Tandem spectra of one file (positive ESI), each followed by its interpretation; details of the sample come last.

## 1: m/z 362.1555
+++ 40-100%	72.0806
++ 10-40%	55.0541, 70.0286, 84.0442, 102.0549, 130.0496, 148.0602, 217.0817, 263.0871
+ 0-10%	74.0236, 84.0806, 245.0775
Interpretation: Tentatively Val-Asp-Glu, CC(C)C(N)C(=O)NC(CC(=O)O)C(=O)NC(CCC(=O)O)C(=O)O or a related isomer (C14H23N3O8, [M+H]+). Retention 721 s. Collision energy 50.
Chance of each structure for C14H23N3O8 [M+H]+: 0.26 Val-Asp-Glu, CC(C)C(N)C(=O)NC(CC(=O)O)C(=O)NC(CCC(=O)O)C(=O)O; 0.04 CC(C)C(N)C(=O)NC(CC(=O)NC(CCC(=O)O)C(=O)O)C(=O)O (in silico); 0.70 not listed
Fragment ions: 55.0541 C4H7+; 70.0286 C3H4NO+; 72.0806 C4H10N+; 74.0236 C2H4NO2+; 84.0442 C4H6NO+; 84.0806 C5H10N+; 102.0549 C4H8NO2+; 130.0496 C5H8NO3+; 148.0602 C5H10NO4+; 217.0817 C8H13N2O5+ (loss of C6H11NO3); 245.0775 C9H13N2O6+ (loss of C5H11NO2); 263.0871 C9H15N2O7+ (loss of C5H9NO)

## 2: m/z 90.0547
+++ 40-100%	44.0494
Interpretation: The ion is C3H8NO2+. Retention 717 s. Collision energy 50.
Chance of each structure for C3H7NO2 [M+H]+: 0.07 Alanine, CC(N)C(=O)O; 0.04 beta-Alanine, NCCC(=O)O; 0.04 Sarcosine, CNCC(=O)O; 0.85 not listed
Fragment ions: 44.0494 C2H6N+ (loss of CH2O2)

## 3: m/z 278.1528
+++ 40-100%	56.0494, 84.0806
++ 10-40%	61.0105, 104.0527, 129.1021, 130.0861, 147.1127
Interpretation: Tentatively methionyllysine, CSCCC(N)C(=O)NC(CCCCN)C(=O)O or a related isomer (C11H23N3O3S, [M+H]+). Likely class: Carboxylic acids and derivatives. Retention 725 s. Collision energy 50.
Chance of each structure for C11H23N3O3S [M+H]+: 0.66 methionyllysine, CSCCC(N)C(=O)NC(CCCCN)C(=O)O; 0.34 not listed
Fragment ions: 56.0494 C3H6N+; 61.0105 C2H5S+; 84.0806 C5H10N+ (loss of C6H14N2O3S); 104.0527 C4H10NS+ (loss of C7H14N2O3); 129.1021 C6H13N2O+ (loss of C5H11NO2S); 130.0861 C6H12NO2+ (loss of C5H12N2OS); 147.1127 C6H15N2O2+ (loss of C5H9NOS)

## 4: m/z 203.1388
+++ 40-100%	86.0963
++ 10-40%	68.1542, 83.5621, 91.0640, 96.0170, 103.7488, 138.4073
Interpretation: C9H19N2O3+; most likely C9H18N2O3 as [M+H]+. No structure assigned. Much of the strong signal is not assigned to this ion. Retention 723 s. Collision energy 50.

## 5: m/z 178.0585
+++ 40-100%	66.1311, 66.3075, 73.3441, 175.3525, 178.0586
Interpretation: The ion is C6H9N3NaO2+. This ion alone may not settle the call. Much of the strong signal is not assigned to this ion. Retention 716 s. Collision energy 50.

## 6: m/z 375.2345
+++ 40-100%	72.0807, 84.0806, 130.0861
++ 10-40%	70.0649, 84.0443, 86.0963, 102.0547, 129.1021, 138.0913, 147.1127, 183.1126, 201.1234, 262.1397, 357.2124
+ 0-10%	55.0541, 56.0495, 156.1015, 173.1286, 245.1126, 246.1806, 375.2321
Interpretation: C15H31N6O5+; most likely C15H30N6O5 as [M+H]+. No structure assigned. This scan alone may not settle the call. The spectrum may be mixed. Retention 719 s. Collision energy 50.
Fragment ions: 55.0541 C4H7+; 56.0495 C3H6N+; 70.0649 C4H8N+; 72.0807 C4H10N+; 84.0443 C4H6NO+; 84.0806 C5H10N+; 86.0963 C5H12N+; 102.0547 C4H8NO2+; 129.1021 C6H13N2O+; 130.0861 C6H12NO2+; 138.0913 C8H12NO+; 147.1127 C6H15N2O2+; 156.1015 C8H14NO2+; 173.1286 C8H17N2O2+; 183.1126 C9H15N2O2+ (loss of C6H16N4O3); 201.1234 C9H17N2O3+ (loss of C6H14N4O2); 245.1126 C10H17N2O5+ (loss of C5H14N4); 246.1806 C11H24N3O3+ (loss of C4H7N3O2); 262.1397 C10H20N3O5+ (loss of C5H11N3); 375.2321 C15H31N6O5+ (precursor)

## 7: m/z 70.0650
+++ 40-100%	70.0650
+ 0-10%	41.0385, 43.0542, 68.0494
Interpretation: The ion is C4H8N+. May be an in-source fragment. Retention 720 s. Collision energy 50.
Fragment ions: 41.0385 C3H5+ (loss of CH3N); 43.0542 C3H7+ (loss of HCN); 70.0650 C4H8N+ (precursor)

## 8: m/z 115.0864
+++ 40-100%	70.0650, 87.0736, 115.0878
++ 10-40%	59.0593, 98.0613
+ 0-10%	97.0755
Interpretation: The ion is C5H11N2O+. Likely class: Carboxylic acids and derivatives. This scan alone may not settle the call. Retention 717 s. Collision energy 50.
Chance of each structure: 0.31 3-aminopiperidin-2-one, NC1CCCNC1=O as [M+H]+; 0.25 Ornithine, NCCCC(N)C(=O)O as [M+H-H2O]+; 0.06 prolinamide, NC(=O)C1CCCN1 as [M+H]+; 0.38 not listed
Fragment ions: 59.0593 C2H7N2+ (loss of C3H4O); 70.0650 C4H8N+ (loss of CH3NO); 97.0755 C5H9N2+ (loss of H2O); 115.0878 C5H11N2O+ (precursor)

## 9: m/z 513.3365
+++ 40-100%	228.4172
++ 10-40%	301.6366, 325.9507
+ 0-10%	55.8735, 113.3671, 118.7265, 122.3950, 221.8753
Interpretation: The ion is C22H46N6NaO6+. This ion alone may not settle the call. Much of the strong signal is not assigned to this ion. Retention 722 s. Collision energy 50.

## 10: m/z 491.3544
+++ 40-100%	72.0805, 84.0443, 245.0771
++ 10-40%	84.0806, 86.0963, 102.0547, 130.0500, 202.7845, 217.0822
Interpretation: Best ion formula, uncertain: C22H47N6O6+. This ion alone may not settle the call. Retention 724 s. Collision energy 50.
Fragment ions: 72.0805 C4H10N+; 84.0443 C4H6NO+; 84.0806 C5H10N+; 86.0963 C5H12N+; 102.0547 C4H8NO2+; 130.0500 C5H8NO3+

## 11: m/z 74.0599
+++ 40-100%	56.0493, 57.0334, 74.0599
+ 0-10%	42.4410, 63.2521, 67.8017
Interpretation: C3H8NO+; most likely C3H7NO as [M+H]+. No structure assigned. Retention 724 s. Collision energy 50.
Chance of each structure for C3H7NO [M+H]+: 0.39 Aminoacetone, CC(=O)CN; 0.09 Propanamide, CCC(N)=O; 0.03 2-aminoprop-2-en-1-ol, C=C(N)CO; 0.49 not listed
Fragment ions: 56.0493 C3H6N+ (loss of H2O); 57.0334 C3H5O+ (loss of NH3); 74.0599 C3H8NO+ (precursor)

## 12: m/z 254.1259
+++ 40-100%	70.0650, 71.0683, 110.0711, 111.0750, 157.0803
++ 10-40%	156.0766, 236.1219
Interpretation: Low-mass fragments fit 156.0766 C6H10N3O2+, 110.0711 C5H8N3+, 70.0650 C4H8N+. The spectrum may be mixed. Retention 717 s. Collision energy 50.

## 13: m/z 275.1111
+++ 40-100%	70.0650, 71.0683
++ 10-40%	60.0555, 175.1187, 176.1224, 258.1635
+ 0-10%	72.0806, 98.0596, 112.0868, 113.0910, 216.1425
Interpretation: [M+Na]+ of C11H16N4O3; probably Pro-His, O=C(O)C(Cc1cnc[nH]1)NC(=O)C1CCCN1 or a near isomer. Likely class: Carboxylic acids and derivatives. This ion alone may not settle the call. The spectrum may be mixed. Retention 718 s. Collision energy 50.
Fragment ions: 70.0650 C4H8N+; 72.0806 C4H10N+; 98.0596 C5H8NO+ (loss of C6H8N3NaO2); 112.0868 C5H10N3+ (loss of C6H6NNaO3)

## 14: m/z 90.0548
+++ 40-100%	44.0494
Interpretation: [M+H]+ of C3H7NO2; best candidate, uncertain: Alanine, CC(N)C(=O)O. Likely class: Carboxylic acids and derivatives. Retention 721 s. Collision energy 50.
Chance of each structure for C3H7NO2 [M+H]+: 0.51 Alanine, CC(N)C(=O)O; 0.13 Sarcosine, CNCC(=O)O; 0.36 not listed
Fragment ions: 44.0494 C2H6N+ (loss of CH2O2)

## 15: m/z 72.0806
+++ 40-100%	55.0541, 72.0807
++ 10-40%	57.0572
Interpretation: The ion is C4H10N+. Retention 720 s. Collision energy 50.
Fragment ions: 55.0541 C4H7+ (loss of NH3); 72.0807 C4H10N+ (precursor)

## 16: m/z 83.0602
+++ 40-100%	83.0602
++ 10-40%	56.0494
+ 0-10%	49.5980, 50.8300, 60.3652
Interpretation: C4H7N2+; most likely C4H6N2 as [M+H]+. No structure assigned. This scan alone may not settle the call. Retention 717 s. Collision energy 50.
Chance of each structure for C4H6N2 [M+H]+: 0.36 Fomepizole, Cc1cn[nH]c1; 0.07 1-Methylimidazole, Cn1ccnc1; 0.03 4-methylimidazole, Cc1cnc[nH]1; 0.54 not listed
Fragment ions: 56.0494 C3H6N+ (loss of HCN); 83.0602 C4H7N2+ (precursor)

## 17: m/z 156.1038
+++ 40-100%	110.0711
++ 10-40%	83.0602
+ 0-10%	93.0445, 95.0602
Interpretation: Unknown. The spectrum may be mixed. Retention 717 s. Collision energy 50.

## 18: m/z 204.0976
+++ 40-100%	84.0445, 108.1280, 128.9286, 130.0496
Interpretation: Tentatively Glycyl-L-glutamine, NCC(=O)NC(CCC(N)=O)C(=O)O or a related isomer (C7H13N3O4, [M+H]+). Likely class: Carboxylic acids and derivatives. Retention 723 s. Collision energy 50.
Chance of each structure for C7H13N3O4 [M+H]+: 0.43 Glycyl-L-glutamine, NCC(=O)NC(CCC(N)=O)C(=O)O; 0.04 Glycyl-Gamma-glutamate, NCC(=O)NC(=O)CCC(N)C(=O)O; 0.53 not listed
Fragment ions: 84.0445 C4H6NO+ (loss of C3H8N2O3); 130.0496 C5H8NO3+ (loss of C2H6N2O)

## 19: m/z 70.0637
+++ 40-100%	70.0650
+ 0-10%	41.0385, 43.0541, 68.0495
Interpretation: Best ion formula, uncertain: C4H8N+. Retention 718 s. Collision energy 50.
Fragment ions: 41.0385 C3H5+ (loss of CH3N); 43.0541 C3H7+ (loss of HCN); 70.0650 C4H8N+ (precursor)

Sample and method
Species: Escherichia coli
Acquired on: Thermo Orbitrap Exploris 240
Sample: time: 2 h; dose: 4x MIC; strain: clinical isolate; material: culture supernatant; treatment: 4MIC CZA - 0MIC TGC; timepoint: 2h
Dataset: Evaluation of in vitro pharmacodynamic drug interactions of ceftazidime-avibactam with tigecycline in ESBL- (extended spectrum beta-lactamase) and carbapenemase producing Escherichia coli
